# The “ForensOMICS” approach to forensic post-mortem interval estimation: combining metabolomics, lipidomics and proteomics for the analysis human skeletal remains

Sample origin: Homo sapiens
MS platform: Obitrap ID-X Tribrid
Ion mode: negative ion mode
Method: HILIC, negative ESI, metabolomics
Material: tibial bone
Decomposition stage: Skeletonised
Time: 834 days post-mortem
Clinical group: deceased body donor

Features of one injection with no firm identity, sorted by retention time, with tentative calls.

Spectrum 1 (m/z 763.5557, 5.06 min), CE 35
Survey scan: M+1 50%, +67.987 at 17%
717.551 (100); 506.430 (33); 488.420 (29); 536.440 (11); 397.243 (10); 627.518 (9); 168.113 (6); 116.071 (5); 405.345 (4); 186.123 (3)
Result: Best ion formula, uncertain: C40H80N2O9P-. A better scan would help confirm this.
Fragment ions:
116.071 C5H10NO2-
488.420 C28H59NO3P-
506.430 C28H61NO4P-
536.440 C29H63NO5P-
717.551 C39H78N2O7P-

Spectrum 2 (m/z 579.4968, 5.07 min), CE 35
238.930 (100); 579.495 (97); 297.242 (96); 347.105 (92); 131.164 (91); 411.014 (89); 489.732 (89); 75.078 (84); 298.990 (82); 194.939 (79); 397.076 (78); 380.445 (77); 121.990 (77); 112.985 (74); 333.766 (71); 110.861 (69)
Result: Best ion formula, uncertain: C36H67O5-. A better scan would help confirm this. Some main peaks are unassigned, so the spectrum may be mixed. The spectrum may be mixed.

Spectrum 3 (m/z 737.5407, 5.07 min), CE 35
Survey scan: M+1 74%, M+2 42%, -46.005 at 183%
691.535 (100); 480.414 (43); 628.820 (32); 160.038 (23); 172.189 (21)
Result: Best ion formula, uncertain: C40H73N4O8-. A better scan would help confirm this.
Fragment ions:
480.414 C28H54N3O3-
691.535 C39H71N4O6-

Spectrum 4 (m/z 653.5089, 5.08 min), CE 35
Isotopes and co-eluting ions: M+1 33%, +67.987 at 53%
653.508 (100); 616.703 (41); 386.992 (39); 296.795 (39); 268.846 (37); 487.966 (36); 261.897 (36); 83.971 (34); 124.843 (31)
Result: Likely inorganic or metal-containing ion.

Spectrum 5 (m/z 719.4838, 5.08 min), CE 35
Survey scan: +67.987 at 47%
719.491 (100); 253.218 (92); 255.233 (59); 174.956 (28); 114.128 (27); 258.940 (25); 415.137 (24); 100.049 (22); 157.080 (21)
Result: Best ion formula, uncertain: C38H72O10P-.
Fragment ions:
253.218 C16H29O2-
255.233 C16H31O2-
719.491 C38H72O10P- precursor

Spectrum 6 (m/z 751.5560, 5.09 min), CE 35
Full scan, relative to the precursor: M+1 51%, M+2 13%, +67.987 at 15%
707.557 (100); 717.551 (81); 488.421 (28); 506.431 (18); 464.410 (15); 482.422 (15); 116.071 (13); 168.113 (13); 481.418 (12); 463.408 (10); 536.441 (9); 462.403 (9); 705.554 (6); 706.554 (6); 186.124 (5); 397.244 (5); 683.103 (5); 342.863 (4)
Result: Formula candidates: C41H75N4O8-, score 0.09. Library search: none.

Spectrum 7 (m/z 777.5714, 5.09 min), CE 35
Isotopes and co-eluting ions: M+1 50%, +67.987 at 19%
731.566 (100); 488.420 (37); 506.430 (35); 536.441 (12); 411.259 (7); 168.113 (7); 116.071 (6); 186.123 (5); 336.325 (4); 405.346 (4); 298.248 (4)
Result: Mass differences fit CH2O2 to 731.566. Formula: undetermined. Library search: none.

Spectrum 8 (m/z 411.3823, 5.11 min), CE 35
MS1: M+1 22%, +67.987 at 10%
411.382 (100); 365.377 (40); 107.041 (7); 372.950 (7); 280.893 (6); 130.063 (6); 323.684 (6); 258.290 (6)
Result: Best ion formula, uncertain: C26H51O3-.
Fragment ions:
365.377 C25H49O-
411.382 C26H51O3- precursor

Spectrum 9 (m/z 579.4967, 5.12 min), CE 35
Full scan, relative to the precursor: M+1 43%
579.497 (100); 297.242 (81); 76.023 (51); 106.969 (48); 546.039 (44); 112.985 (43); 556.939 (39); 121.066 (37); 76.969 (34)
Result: The ion is C36H67O5-. A better scan would help confirm this. Some main peaks are unassigned, so the spectrum may be mixed.

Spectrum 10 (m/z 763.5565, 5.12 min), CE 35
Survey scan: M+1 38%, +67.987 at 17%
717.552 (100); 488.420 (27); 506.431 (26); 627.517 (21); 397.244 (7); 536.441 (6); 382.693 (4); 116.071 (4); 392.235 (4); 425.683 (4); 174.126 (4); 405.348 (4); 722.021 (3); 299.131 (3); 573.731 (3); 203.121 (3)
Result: Best ion formula, uncertain: C40H80N2O9P-. A better scan would help confirm this.
Fragment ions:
488.420 C28H59NO3P-
506.431 C28H61NO4P-
536.441 C29H63NO5P-
717.552 C39H78N2O7P-

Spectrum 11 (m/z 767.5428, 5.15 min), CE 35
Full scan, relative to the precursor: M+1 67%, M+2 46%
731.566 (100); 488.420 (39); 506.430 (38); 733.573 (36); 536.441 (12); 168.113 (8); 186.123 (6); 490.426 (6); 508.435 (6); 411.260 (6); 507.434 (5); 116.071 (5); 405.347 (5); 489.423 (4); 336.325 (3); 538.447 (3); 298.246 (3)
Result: Mass differences fit HCl to 731.566. Formula: undetermined. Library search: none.

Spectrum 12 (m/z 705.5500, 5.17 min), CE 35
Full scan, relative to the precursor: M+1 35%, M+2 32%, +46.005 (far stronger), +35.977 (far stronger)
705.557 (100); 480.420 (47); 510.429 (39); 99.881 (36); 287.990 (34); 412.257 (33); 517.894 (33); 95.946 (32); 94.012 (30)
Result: Best ion formula, uncertain: C40H73N4O6-. This ion alone may not settle the call.

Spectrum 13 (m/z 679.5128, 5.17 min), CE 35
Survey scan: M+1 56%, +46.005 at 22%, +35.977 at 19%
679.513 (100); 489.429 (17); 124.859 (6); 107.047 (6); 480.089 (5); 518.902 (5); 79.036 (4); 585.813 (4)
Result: The ion is C40H71O8-. A better scan would help confirm this.

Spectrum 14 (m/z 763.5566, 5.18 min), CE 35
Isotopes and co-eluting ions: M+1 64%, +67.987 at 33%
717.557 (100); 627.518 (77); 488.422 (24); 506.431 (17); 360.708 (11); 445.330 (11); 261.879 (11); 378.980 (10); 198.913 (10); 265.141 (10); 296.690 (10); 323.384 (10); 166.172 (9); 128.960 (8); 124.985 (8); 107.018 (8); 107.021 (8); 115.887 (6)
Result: Best ion formula, uncertain: C40H80N2O9P-.

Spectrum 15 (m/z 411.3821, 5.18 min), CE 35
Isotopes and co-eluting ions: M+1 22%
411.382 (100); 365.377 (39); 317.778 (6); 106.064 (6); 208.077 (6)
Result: Best ion formula, uncertain: C26H51O3-. Likely class: Fatty Acyls.
Fragment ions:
365.377 C25H49O-
411.382 C26H51O3- precursor
